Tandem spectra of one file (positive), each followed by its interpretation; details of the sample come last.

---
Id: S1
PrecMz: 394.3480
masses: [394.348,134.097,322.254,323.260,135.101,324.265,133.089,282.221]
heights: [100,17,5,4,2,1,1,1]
ann: ["precursor","C9H12N+","C23H32N+ (*C(C)(C)c1ccc(Nc2ccc(C(C)(C)CC(C)(C)C)cc2)cc1)",null,null,null,null,null]
Call: [M+H]+ of C28H43N, probably DODPA, CC(C)(C)CC(C)(C)c1ccc(Nc2ccc(C(C)(C)CC(C)(C)C)cc2)cc1. Likely class: Benzene and substituted derivatives. Estimated probability 0.71. Retention 848 s.
Possible structures for C28H43N [M+H]+ (probability): 0.71 DODPA, CC(C)(C)CC(C)(C)c1ccc(Nc2ccc(C(C)(C)CC(C)(C)C)cc2)cc1; 0.12 CCCCCC(C)(C)c1ccc(Nc2ccc(C(C)(C)CCCCC)cc2)cc1; 0.04 CCC(C)(C)C(C)(C)c1ccc(Nc2ccc(C(C)(C)C(C)(C)CC)cc2)cc1; 0.13 other

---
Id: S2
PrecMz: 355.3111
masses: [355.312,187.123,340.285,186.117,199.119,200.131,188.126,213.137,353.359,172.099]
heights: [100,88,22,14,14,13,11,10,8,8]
ann: ["precursor","C12H15N2+",null,"C12H14N2+•",null,"C13H16N2+•",null,null,null,null]
Call: Tentative composition C24H39N2+. Estimated probability 0.82. Retention 861 s.

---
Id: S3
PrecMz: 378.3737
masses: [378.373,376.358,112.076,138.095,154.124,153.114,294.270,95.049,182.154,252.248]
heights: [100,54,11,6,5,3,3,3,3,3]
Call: Tentative composition C25H48NO+. Retention 860 s.

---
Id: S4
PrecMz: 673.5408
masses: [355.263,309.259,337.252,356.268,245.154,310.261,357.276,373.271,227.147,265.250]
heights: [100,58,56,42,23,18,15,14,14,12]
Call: Unassigned. Retention 834 s.

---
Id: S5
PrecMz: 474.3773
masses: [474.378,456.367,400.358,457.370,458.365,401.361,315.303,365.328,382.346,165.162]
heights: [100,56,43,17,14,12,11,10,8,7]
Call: Losses from the precursor: H2O to 456.367. Retention 853 s.

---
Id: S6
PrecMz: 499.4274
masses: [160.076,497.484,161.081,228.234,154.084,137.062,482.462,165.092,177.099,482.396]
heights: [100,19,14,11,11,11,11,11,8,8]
ann: ["C10H10NO+",null,null,"C14H30NO+",null,null,null,"C10H13O2+",null,null]
Call: [M+H]+ of C32H54N2O2; probably N-behenoyl-5-hydroxytryptamide, CCCCCCCCCCCCCCCCCCCCCC(=O)NCCc1c[nH]c2ccc(O)cc12 or a near isomer. Estimated probability 0.75. Retention 829 s.
Possible structures for C32H54N2O2 [M+H]+ (probability): 0.43 N-behenoyl-5-hydroxytryptamide, CCCCCCCCCCCCCCCCCCCCCC(=O)NCCc1c[nH]c2ccc(O)cc12; 0.57 other

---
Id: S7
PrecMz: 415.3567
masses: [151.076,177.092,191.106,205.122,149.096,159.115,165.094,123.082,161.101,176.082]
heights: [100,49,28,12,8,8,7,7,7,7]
ann: ["C9H11O2+","C11H13O2+",null,"C13H17O2+","C10H13O+",null,null,"C8H11O+",null,null]
Call: Tentative composition C28H47O2+. This scan alone may not settle the call. Estimated probability 0.81. Retention 838 s.
Possible structures for C28H46O2 [M+H]+ (probability): 0.20 CC(C)=CCCC(C)CCCC(C)CCCC1(C)CCc2cc(O)c(C)c(C)c2O1; 0.09 CC(C)=CCCC(C)CCCC(C)CCCC1(C)CCc2c(C)c(O)cc(C)c2O1; 0.71 other

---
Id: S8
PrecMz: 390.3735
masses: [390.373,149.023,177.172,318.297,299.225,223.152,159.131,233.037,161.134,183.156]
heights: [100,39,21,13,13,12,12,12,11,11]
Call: Small ions: 161.134 C12H17+. Retention 835 s.

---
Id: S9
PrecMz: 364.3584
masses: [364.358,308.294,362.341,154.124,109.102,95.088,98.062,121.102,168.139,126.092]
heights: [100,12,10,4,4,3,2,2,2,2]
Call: Composition C24H46NO+; not identified further. Retention 832 s.

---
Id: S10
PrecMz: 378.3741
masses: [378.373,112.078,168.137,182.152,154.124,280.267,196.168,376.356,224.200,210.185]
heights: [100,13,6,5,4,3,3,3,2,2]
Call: Tentative composition C25H48NO+. This scan alone may not settle the call. Retention 856 s.

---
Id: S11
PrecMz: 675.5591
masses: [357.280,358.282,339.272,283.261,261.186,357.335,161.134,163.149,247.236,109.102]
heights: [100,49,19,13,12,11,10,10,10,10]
ann: ["C24H37O2+",null,"C24H35O+",null,"C17H25O2+",null,"C12H17+","C12H19+",null,"C8H13+"]
Call: Likely formula C42H74O6 ([M+H]+, ion C42H75O6+). This scan alone may not settle the call. Estimated probability 0.83. Retention 855 s.
Possible structures for C42H74O6 [M+H]+ (probability): 0.07 CCCCCCC(O)CCCCCCCCCCC(=O)OC1CCC2(C)C(CCC3C2CC(O)C2(C)C(C(C)CCC(=O)O)CCC32)C1 (in silico); 0.05 CCCCCCC(O)CCCCCCCCCCC(=O)OC1CCC2(C)C(C1)CC(O)C1C2CCC2(C)C(C(C)CCC(=O)O)CCC12 (in silico); 0.88 other

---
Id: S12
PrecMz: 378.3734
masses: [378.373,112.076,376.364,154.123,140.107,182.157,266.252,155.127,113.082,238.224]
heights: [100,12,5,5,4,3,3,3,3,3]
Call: Tentative composition C25H48NO+. This scan alone may not settle the call. Retention 854 s.

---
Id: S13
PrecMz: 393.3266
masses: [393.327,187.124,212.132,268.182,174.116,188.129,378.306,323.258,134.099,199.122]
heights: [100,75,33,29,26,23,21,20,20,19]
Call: Unknown. Retention 857 s.

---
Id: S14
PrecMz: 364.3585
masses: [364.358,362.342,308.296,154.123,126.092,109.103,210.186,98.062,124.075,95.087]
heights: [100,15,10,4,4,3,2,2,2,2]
ann: ["precursor",null,"C20H38NO+","C9H16NO+","C7H12NO+","C8H13+","C13H24NO+",null,"C7H10NO+","C7H11+"]
Call: Composition C24H46NO+; not identified further. Estimated probability 0.99. Retention 830 s.

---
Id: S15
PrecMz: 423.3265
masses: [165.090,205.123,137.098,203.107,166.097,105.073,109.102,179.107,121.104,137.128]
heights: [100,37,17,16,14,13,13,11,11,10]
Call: Tentative composition C29H43O2+. Retention 832 s.

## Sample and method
Source: Homo sapiens
Mass spectrometer: maXis
Study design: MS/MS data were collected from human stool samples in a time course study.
Method: maXis instrument, MS/MS
Material: stool
Study: Human Stool Study from Human Stool
Keywords: Human, Time Course, Stool
